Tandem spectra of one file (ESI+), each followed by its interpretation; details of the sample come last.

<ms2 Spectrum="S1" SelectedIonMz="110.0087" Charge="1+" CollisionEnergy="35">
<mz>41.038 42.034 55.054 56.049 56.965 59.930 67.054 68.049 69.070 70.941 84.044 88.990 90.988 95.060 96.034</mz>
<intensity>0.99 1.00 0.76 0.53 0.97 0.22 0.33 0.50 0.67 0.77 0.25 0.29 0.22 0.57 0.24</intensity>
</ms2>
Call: No formula scored well. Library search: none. RT = 0.8 min

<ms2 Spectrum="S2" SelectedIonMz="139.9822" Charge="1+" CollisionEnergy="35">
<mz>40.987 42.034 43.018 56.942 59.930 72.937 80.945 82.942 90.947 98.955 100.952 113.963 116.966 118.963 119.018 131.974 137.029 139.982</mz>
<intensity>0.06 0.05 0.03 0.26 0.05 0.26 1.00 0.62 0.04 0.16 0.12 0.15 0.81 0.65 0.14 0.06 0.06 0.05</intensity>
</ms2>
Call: Reads as inorganic or metal-containing ion. Estimated probability 0.80. RT = 0.8 min

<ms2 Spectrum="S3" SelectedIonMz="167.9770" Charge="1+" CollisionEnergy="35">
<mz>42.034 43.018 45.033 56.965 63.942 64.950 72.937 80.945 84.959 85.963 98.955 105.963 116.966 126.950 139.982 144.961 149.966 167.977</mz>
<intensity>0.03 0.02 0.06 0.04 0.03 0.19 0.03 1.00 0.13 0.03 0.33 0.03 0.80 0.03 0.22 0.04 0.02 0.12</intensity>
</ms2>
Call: Reads as inorganic or metal-containing ion. Estimated probability 0.80. RT = 0.8 min

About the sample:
Organism or sample type: Homo sapiens
MS platform: Thermo Orbitrap Fusion Lumos Tribrid
Sample metadata: method: reversed-phase positive; clinical group: leukemia, long-term responder to CD19 CAR T therapy; treatment: CD19 CAR T cell therapy; material: bone marrow serum; time: day 28 after CAR T infusion; sample source: Bone marrow serum
Title: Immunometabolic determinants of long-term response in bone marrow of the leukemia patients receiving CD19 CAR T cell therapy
